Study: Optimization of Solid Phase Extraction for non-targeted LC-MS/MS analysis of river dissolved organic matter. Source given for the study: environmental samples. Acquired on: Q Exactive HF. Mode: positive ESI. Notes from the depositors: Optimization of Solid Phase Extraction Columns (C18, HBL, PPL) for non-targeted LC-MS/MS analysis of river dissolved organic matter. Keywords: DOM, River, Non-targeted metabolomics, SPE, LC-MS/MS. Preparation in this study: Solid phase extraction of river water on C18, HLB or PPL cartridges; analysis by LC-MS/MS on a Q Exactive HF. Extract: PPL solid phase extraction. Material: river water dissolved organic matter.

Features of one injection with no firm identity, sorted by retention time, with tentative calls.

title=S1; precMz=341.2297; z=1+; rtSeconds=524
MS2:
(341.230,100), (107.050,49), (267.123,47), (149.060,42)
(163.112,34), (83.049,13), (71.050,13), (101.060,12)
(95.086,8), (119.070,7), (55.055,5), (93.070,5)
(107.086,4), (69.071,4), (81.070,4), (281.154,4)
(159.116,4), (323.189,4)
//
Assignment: By mass alone: 119.070 C5H11O3+, 107.086 C8H11+, 107.050 C7H7O+, 101.060 C5H9O2+, 95.086 C7H11+, 93.070 C7H9+, 83.049 C5H7O+, 81.070 C6H9+, 71.050 C4H7O+.

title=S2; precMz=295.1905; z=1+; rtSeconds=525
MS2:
(85.029,100) C4H5O2+, (221.117,82) C13H17O3+ (C4H10O lost), (57.071,63) C4H9+, (101.024,60) C4H5O3+
(175.111,36) C12H15O+, (139.112,35) C9H15O+, (193.123,34) C12H17O2+, (295.189,27) C17H27O4+ precursor
(83.086,19) C6H11+, (133.101,17) C10H13+, (203.106,17), (73.029,16) C3H5O2+
(121.101,14) C9H13+, (179.107,13) C11H15O2+, (137.060,13) C8H9O2+, (119.086,12) C9H11+
(161.096,12) C11H13O+, (165.055,11) C9H9O3+
//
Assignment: C17H27O4+; most likely C17H26O4 as [M+H]+. No structure assigned. (p = 0.88)

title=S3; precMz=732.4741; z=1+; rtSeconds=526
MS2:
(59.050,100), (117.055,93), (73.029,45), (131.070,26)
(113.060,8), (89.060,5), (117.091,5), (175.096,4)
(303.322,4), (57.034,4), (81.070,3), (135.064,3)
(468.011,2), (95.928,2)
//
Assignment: By mass alone: 131.070 C6H11O3+, 117.055 C5H9O3+, 113.060 C6H9O2+, 89.060 C4H9O2+.

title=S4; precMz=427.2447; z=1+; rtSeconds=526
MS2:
(214.126,100) C11H20NOS+, (102.001,73) C3H4NOS+, (71.086,19) C5H11+, (57.071,15) C4H9+
//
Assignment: Ion formula probably C22H39N2O2S2+. (p = 0.89)

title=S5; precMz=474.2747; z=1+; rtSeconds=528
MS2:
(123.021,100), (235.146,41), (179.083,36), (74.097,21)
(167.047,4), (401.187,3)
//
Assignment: Candidate ion formulas, none certain: C20H46NO7P2+ (score 0.68, explains 87%). If C20H46NO7P2+: main product ions: 235.146 C11H24O3P+, 179.083 C7H16O3P+, 167.047 C5H12O4P+, 123.021 C3H8O3P+, 74.097 C4H12N+.

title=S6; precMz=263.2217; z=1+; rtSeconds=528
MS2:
(89.060,100), (57.071,36) C4H9+, (71.086,29) C5H11+, (151.097,15) C6H15O4+
(133.086,7), (107.070,7) C4H11O3+, (149.096,7), (95.086,6) C7H11+
(81.070,6) C6H9+, (107.086,4) C8H11+, (109.102,4), (119.085,4)
(109.065,3), (123.015,3), (161.134,3), (121.102,3)
(97.065,3)
//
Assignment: Tentatively 2-[2-(2-octoxyethoxy)ethoxy]ethanol, CCCCCCCCOCCOCCOCCO (C14H30O4, [M+H]+). Class: Organooxygen compounds. (p = 0.70).
Ranked candidates for C14H30O4 [M+H]+: 2-[2-(2-octoxyethoxy)ethoxy]ethanol, CCCCCCCCOCCOCCOCCO: 0.70; 2-[2-[2-(2-ethylhexoxy)ethoxy]ethoxy]ethanol, CCCCC(CC)COCCOCCOCCO: 0.04; something else: 0.26

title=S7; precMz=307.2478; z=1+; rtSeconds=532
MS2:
(89.060,100) C4H9O2+ (*CCOCCO), (71.086,29) C5H11+ (*CCCCC), (57.071,24) C4H9+ (*CCCC), (133.086,22) C6H13O3+ (*CCOCCOCCO)
(195.123,9) C8H19O5+ (*OCCOCCOCCOCCO), (107.070,6) C4H11O3+ (*OCCOCCO), (151.097,4) C6H15O4+ (*OCCOCCOCCO), (95.086,3)
(177.112,3), (69.070,2), (119.085,2)
//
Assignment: Likely CCCCCCCCOCCOCCOCCOCCO (C16H34O5, [M+H]+). (p = 0.82).
Ranked candidates for C16H34O5 [M+H]+: CCCCCCCCOCCOCCOCCOCCO: 0.82; something else: 0.18

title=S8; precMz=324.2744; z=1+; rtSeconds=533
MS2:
(89.060,100) C4H9O2+, (133.086,41) C6H13O3+, (195.123,39) C8H19O5+, (71.086,29) C5H11+
(57.071,27) C4H9+, (74.097,8)
//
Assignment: Tentatively CCCCCCCCOCCOCCOCCOCCO (C16H34O5, [M+NH4]+). (p = 0.62).
Ranked candidates for C16H34O5 [M+NH4]+: CCCCCCCCOCCOCCOCCOCCO: 0.62; something else: 0.38

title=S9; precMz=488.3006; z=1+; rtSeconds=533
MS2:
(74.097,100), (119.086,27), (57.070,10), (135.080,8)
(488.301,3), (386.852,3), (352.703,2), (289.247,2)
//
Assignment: By mass alone: 135.080 C9H11O+, 119.086 C9H11+.

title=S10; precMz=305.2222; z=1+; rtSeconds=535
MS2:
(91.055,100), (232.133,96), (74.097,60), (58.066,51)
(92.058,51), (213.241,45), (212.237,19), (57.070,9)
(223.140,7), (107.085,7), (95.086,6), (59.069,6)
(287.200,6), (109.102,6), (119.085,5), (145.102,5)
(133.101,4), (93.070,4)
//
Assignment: By mass alone: 119.085 C9H11+, 109.102 C8H13+, 107.085 C8H11+, 95.086 C7H11+, 91.055 C7H7+. Commonly read as 91.055 (benzyl or tropylium), though other structures fit.

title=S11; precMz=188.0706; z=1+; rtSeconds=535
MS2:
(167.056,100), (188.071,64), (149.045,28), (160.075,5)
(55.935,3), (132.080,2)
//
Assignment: Likely siloxane background ion. Possibly formed in the source. (p = 0.95)

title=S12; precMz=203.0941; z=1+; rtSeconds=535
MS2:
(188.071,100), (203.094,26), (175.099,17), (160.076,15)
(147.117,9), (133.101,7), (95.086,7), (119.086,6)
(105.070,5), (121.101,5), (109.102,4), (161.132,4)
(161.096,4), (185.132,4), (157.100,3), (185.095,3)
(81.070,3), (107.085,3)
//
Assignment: Mass differences fit CO to 175.099. By mass alone: 160.076 C10H10NO+, 95.086 C7H11+.

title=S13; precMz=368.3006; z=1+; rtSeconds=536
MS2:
(89.060,100) C4H9O2+ (*CCOCCO), (133.086,51) C6H13O3+ (*CCOCCOCCO), (71.086,31) C5H11+ (*CCCCC), (239.148,19) C10H23O6+ (*OCCOCCOCCOCCOCCO)
(57.071,18) C4H9+ (*CCCC), (74.097,9), (177.112,8) C8H17O4+ (*CCOCCOCCOCCO), (201.206,4)
(151.097,4), (351.969,3)
//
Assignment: Likely 3,6,9,12,15-Pentaoxatricosan-1-ol, CCCCCCCCOCCOCCOCCOCCOCCO (C18H38O6, [M+NH4]+). Class: Organooxygen compounds. (p = 0.70).
Ranked candidates for C18H38O6 [M+NH4]+: 3,6,9,12,15-Pentaoxatricosan-1-ol, CCCCCCCCOCCOCCOCCOCCOCCO: 0.70; something else: 0.30

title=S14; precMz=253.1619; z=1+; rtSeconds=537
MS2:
(253.162,100) C15H25OS+ precursor, (119.086,92) C9H11+, (105.070,30) C8H9+, (98.985,24)
(203.179,17) C15H23+ (H2OS lost), (147.117,14) C11H15+, (133.101,12) C10H13+, (95.086,12) C7H11+
(81.071,12) C6H9+, (109.102,9) C8H13+, (123.117,8) C9H15+, (121.101,8) C9H13+
(107.086,7) C8H11+, (220.784,6), (137.132,6) C10H17+, (163.148,5) C12H19+ (C3H6OS lost)
(161.132,5) C12H17+ (C3H8OS lost), (211.149,5)
//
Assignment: Ion formula probably C15H25OS+. (p = 0.85)

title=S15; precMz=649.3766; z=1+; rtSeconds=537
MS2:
(505.335,100) C24H50NaO9+, (577.356,59) C27H54NaO11+ (C3H4O2 lost), (74.097,7), (81.002,7)
(303.347,6), (303.308,6), (275.117,5)
//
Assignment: C30H58NaO13+; most likely C30H58O13 as [M+Na]+. No structure assigned. Another ion of the same compound would help confirm this. (p = 0.83)

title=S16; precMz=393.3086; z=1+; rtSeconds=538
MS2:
(335.303,100) C19H40N2NaO+ (C2H2O2 lost), (126.053,89) C4H9NNaO2+, (393.308,79) C21H42N2NaO3+ precursor, (290.245,66) C17H33NNaO+
(268.263,47) C17H34NO+, (95.086,6) C7H11+, (74.097,6) C4H12N+, (133.066,6) C9H9O+
(317.888,4), (69.070,4) C5H9+, (377.903,4), (80.932,3)
//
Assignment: [M+Na]+ of C21H42N2O3; probably Myristamidopropyl betaine, CCCCCCCCCCCCCC(=O)NCCC[N+](C)(C)CC(=O)[O-] or a near isomer. (p = 0.74).
Ranked candidates for C21H42N2O3 [M+Na]+: Myristamidopropyl betaine, CCCCCCCCCCCCCC(=O)NCCC[N+](C)(C)CC(=O)[O-]: 0.74; something else: 0.26

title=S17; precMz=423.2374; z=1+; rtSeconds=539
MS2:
(173.060,100) C11H9O2+, (145.065,34) C10H9O+, (117.070,32) C9H9+, (89.060,22) C4H9O2+
(217.086,13) C13H13O3+, (423.240,9) C23H35O7+ precursor, (251.184,7), (133.086,5) C6H13O3+
(115.054,4) C9H7+, (145.122,4) C8H17O2+, (57.071,4) C4H9+, (101.096,4) C6H13O+
(195.123,4), (131.049,3), (103.039,2), (103.054,2)
//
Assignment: Ion formula probably C23H35O7+. (p = 0.51)

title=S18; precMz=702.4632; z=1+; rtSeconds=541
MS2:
(87.045,100) C4H7O2+, (59.050,91) C3H7O+, (131.070,52) C6H11O3+, (103.076,14) C5H11O2+
(117.091,9) C6H13O2+, (127.075,5) C7H11O2+, (57.034,5) C3H5O+, (145.085,4) C7H13O3+
(175.132,3), (115.075,2), (303.345,2)
//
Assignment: C33H68NO14+; most likely C33H64O14 as [M+NH4]+. No structure assigned. Class: Carboxylic acids and derivatives. (p = 0.87)

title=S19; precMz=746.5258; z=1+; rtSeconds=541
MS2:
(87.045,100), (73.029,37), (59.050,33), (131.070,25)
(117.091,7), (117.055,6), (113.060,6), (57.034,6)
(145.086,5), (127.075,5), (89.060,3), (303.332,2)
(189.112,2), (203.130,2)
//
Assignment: By mass alone: 145.086 C7H13O3+, 131.070 C6H11O3+, 127.075 C7H11O2+, 117.091 C6H13O2+, 117.055 C5H9O3+, 113.060 C6H9O2+, 87.045 C4H7O2+.

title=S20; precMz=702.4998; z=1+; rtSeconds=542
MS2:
(87.045,100) C4H7O2+, (59.050,59) C3H7O+, (131.070,25) C6H11O3+, (117.091,8) C6H13O2+
(103.076,6) C5H11O2+, (145.086,6) C7H13O3+, (127.075,5) C7H11O2+, (57.034,5) C3H5O+
(220.199,3)
//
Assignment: C34H72NO13+; most likely C34H68O13 as [M+NH4]+. No structure assigned. (p = 0.83)

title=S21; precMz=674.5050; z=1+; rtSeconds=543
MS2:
(59.050,100) C3H7O+, (117.091,24) C6H13O2+, (57.034,12) C3H5O+, (115.076,5) C6H11O2+
(175.132,5) C9H19O3+, (99.081,2), (101.096,2)
//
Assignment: Likely PPG (11), CC(O)COC(C)COC(C)COC(C)COC(C)COC(C)COC(C)COC(C)COC(C)COC(C)COC(C)CO (C33H68O12, [M+NH4]+). Class: Organooxygen compounds. (p = 0.86).
Ranked candidates for C33H68O12 [M+NH4]+: PPG (11), CC(O)COC(C)COC(C)COC(C)COC(C)COC(C)COC(C)COC(C)COC(C)COC(C)COC(C)CO: 0.86; something else: 0.14

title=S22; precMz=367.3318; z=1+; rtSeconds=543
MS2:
(183.186,100) C11H23N2+, (367.332,96) C22H43N2O2+ precursor, (349.321,70) C22H41N2O+ (H2O lost), (184.169,18) C11H22NO+
(166.160,11) C11H20N+, (156.175,10) C10H22N+, (83.086,10) C6H11+, (81.071,8) C6H9+
(149.132,7) C11H17+, (69.070,7) C5H9+, (121.102,6) C9H13+, (95.086,4) C7H11+
(107.086,4) C8H11+, (303.333,4), (57.071,4) C4H9+, (93.070,4)
(159.117,3), (207.041,3)
//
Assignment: Likely 1,13-diazacyclotetracosane-2,14-dione, O=C1CCCCCCCCCCNC(=O)CCCCCCCCCCN1 (C22H42N2O2, [M+H]+). (p = 0.76).
Ranked candidates for C22H42N2O2 [M+H]+: 1,13-diazacyclotetracosane-2,14-dione, O=C1CCCCCCCCCCNC(=O)CCCCCCCCCCN1: 0.76; something else: 0.24

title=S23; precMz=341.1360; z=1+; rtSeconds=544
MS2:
(341.136,100) C18H22NaO5+ precursor, (323.202,11), (109.102,7) C8H13+, (223.282,7)
(81.071,6) C6H9+, (145.101,6) C11H13+, (119.086,6) C9H11+, (223.262,6)
(95.086,5) C7H11+, (283.846,5), (169.084,5) C7H14NaO3+, (53.045,4)
//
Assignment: Ion formula probably C18H22NaO5+. Another ion of the same compound would help confirm this. (p = 0.64)

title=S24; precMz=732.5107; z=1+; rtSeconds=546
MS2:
(59.050,100) C3H7O+, (117.055,48) C5H9O3+, (117.091,15) C6H13O2+, (57.034,6) C3H5O+
(89.060,3), (175.133,2)
//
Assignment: Ion formula probably C35H74NO14+. (p = 0.57).
Ranked candidates for C35H70O14 [M+NH4]+: CC(O)COC(C)COC(C)COC(C)COC(C)COC(C)COC(C)COC(C)COC(C)COC(C)COC(C)COCC(=O)O (in silico): 0.10; something else: 0.90

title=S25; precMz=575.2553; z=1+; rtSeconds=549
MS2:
(440.224,100) C26H31FNO4+, (250.103,81) C17H13FN+, (292.149,34) C20H19FN+, (276.118,30) C19H15FN+
(466.200,22), (422.211,19) C29H28NO2+, (74.097,17) C4H12N+, (380.163,16)
(136.039,8) C7H6NO2+, (109.065,7) C7H9O+, (418.918,6), (165.193,6)
//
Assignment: [M+H]+ of C33H35FN2O6; probably para-Hydroxyatorvastatin, CC(C)c1c(C(=O)Nc2ccc(O)cc2)c(-c2ccccc2)c(-c2ccc(F)cc2)n1CCC(O)CC(O)CC(=O)O or a near isomer. Class: Pyrroles. (p = 0.85).
Ranked candidates for C33H35FN2O6 [M+H]+: para-Hydroxyatorvastatin, CC(C)c1c(C(=O)Nc2ccc(O)cc2)c(-c2ccccc2)c(-c2ccc(F)cc2)n1CCC(O)CC(O)CC(=O)O: 0.22; ortho-Hydroxyatorvastatin, CC(C)c1c(C(=O)Nc2ccccc2O)c(-c2ccccc2)c(-c2ccc(F)cc2)n1CCC(O)CC(O)CC(=O)O: 0.22; CC(C)c1c(C(=O)Nc2cccc(O)c2)c(-c2ccccc2)c(-c2ccc(F)cc2)n1CCC(O)CC(O)CC(=O)O: 0.03; something else: 0.53
